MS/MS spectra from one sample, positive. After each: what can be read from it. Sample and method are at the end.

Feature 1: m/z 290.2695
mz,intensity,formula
290.269,100,C16H36NO3+ (precursor)
242.248,27,C15H32NO+
88.076,7,C4H10NO+
74.060,5,C3H8NO+
243.252,5,
122.081,4,C4H12NO3+
56.050,4,C3H6N+
118.086,4,C5H12NO2+
58.066,4,C3H8N+
57.070,3,C4H9+
90.977,2,
91.891,2,
71.086,2,C5H11+
86.060,1,C4H8NO+
C16H36NO3+; most likely C16H35NO3 as [M+H]+. No structure assigned. Class: Organonitrogen compounds. tR 4.3 min.
Ranked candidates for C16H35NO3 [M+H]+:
  N,N-bis(2-hydroxyethyl)dodecan-1-amine oxide, CCCCCCCCCCCC[N+]([O-])(CCO)CCO (49%)
  none of these (51%)

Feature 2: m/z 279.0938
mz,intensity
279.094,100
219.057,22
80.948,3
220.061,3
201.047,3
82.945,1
Tentative composition C18H16OP+. tR 4.2 min.

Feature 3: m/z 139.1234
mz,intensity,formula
139.123,100,C8H15N2+ (precursor)
74.097,19,C4H12N+
98.097,11,C6H12N+
56.965,9,
70.066,7,C4H8N+
97.076,6,C5H9N2+
111.092,6,C6H11N2+
113.964,6,
116.972,5,
111.969,5,
112.100,3,
111.056,3,
72.937,3,
124.112,3,
Tentative composition C8H15N2+. A better scan would help confirm this. tR 4.2 min.

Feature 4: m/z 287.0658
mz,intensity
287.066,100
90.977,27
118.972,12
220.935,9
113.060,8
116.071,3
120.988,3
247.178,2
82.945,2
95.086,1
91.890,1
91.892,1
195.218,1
By mass alone: 116.071 C5H10NO2+, 113.060 C6H9O2+. tR 4.4 min.

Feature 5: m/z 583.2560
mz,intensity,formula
297.124,100,C17H17N2O3+
298.127,16,
275.066,13,C13H11N2O5+
91.891,9,
538.825,9,
583.255,8,C33H35N4O6+ (precursor)
471.925,7,
391.752,7,
60.061,5,
54.971,5,
C33H35N4O6+; most likely C33H34N4O6 as [M+H]+. No structure assigned. tR 4.3 min.

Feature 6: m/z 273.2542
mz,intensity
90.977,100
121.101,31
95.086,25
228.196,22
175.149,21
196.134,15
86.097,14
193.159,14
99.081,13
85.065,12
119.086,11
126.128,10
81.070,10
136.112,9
Losses from the precursor: C2H7N to 228.196. By mass alone: 126.128 C8H16N+, 99.081 C6H11O+, 95.086 C7H11+, 86.097 C5H12N+, 85.065 C5H9O+, 81.070 C6H9+. tR 4.1 min.

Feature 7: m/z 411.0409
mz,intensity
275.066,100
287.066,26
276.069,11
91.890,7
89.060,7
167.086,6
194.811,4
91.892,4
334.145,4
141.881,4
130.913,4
By mass alone: 167.086 C13H11+, 89.060 C4H9O2+. tR 4.3 min.

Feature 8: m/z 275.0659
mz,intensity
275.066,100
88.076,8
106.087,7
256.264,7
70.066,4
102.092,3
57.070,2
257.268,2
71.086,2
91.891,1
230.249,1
By mass alone: 106.087 C4H12NO2+, 88.076 C4H10NO+, 71.086 C5H11+, 70.066 C4H8N+, 57.070 C4H9+. Possible markers: 70.066 (proline immonium). tR 4.3 min.

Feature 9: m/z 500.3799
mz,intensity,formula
89.060,100,C4H9O2+
59.050,80,C3H7O+
287.066,50,
101.096,38,C6H13O+
159.138,36,C9H19O2+
57.070,31,C4H9+
103.076,27,C5H11O2+
145.123,25,C8H17O2+
55.055,16,C4H7+
147.102,15,C7H15O3+
87.081,15,C5H11O+
133.086,14,C6H13O3+
131.107,11,C7H15O2+
83.086,10,C6H11+
[M+NH4]+ of C24H50O9; a weak lead is CCCCOCCOCCOCCOCCOCCOCCOCCOCCOCCCC or something close to it. tR 4.3 min.
Ranked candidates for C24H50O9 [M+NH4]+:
  CCCCOCCOCCOCCOCCOCCOCCOCCOCCOCCCC (28%)
  CCCCOCCOCCOCC(C)OCC(C)OCC(C)OCC(C)OCCOCCO (in silico) (3%)
  none of these (69%)

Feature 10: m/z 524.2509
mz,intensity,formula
285.185,100,C19H25O2+
331.191,50,C20H27O4+
267.175,36,C19H23O+
286.189,20,
332.194,12,
243.139,10,C16H19O2+
215.107,10,C14H15O2+
268.178,7,
461.218,5,C25H33O8+
225.128,5,C16H17O+
303.196,4,C19H27O3+
C26H38NO10+; most likely C26H34O10 as [M+NH4]+. No structure assigned. Class: Prenol lipids. tR 4.2 min.

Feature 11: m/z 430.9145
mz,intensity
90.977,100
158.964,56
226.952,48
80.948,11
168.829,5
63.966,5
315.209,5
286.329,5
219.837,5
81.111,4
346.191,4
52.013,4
Probably not a sample metabolite as such: salt cluster ion, C6H6O12Na7+. tR 4.2 min.

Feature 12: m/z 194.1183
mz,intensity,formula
194.118,100,C11H16NO2+ (precursor)
135.044,59,C8H7O2+
58.066,20,C3H8N+
135.117,17,C10H15+
130.017,14,
89.060,10,
136.048,5,
131.951,5,
149.962,4,
172.978,4,
133.086,4,
126.972,4,
93.070,3,C7H9+
125.964,2,
Tentative composition C11H16NO2+. tR 4.4 min.
Ranked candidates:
  (3-carboxyphenyl)methyl-trimethylazanium, C[N+](C)(C)Cc1cccc(C(=O)O)c1 as [M]+ (34%)
  (4-carboxyphenyl)methyl-trimethylazanium, C[N+](C)(C)Cc1ccc(C(=O)O)cc1 as [M]+ (12%)
  1,3-Benzodioxolylbutanamine, CCC(N)Cc1ccc2c(c1)OCO2 as [M+H]+ (5%)
  none of these (49%)

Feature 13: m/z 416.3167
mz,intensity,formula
76.040,100,C2H6NO2+
287.066,37,
323.274,22,C24H35+
416.316,19,C26H42NO3+ (precursor)
85.065,18,C5H9O+
341.284,17,C24H37O+
213.165,14,C16H21+
95.086,11,C7H11+
107.086,10,C8H11+
129.055,10,C6H9O3+
288.069,10,
81.070,10,C6H9+
173.133,9,C13H17+
229.195,9,C17H25+
[M+H-H2O]+ of C26H43NO4; probably Glycolithocholic acid, CC(CCC(=O)NCC(=O)O)C1CCC2C3CCC4CC(O)CCC4(C)C3CCC12C or a near isomer. tR 4.3 min.
Ranked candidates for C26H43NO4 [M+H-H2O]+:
  Glycolithocholic acid, CC(CCC(=O)NCC(=O)O)C1CCC2C3CCC4CC(O)CCC4(C)C3CCC12C (16%)
  none of these (84%)

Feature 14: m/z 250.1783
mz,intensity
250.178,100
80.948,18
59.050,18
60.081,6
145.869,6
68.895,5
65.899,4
The ion is C13H25NNaO2+. This ion alone may not settle the call. tR 4.0 min.

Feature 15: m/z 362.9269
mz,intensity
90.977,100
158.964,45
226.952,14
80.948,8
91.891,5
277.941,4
Reads as inorganic or metal-containing ion. tR 4.2 min.

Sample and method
Sample origin: Homo sapiens
Instrument: Q Exactive
Material: serum
Study: U19 T1000 Serum Untargeted Metabolomics
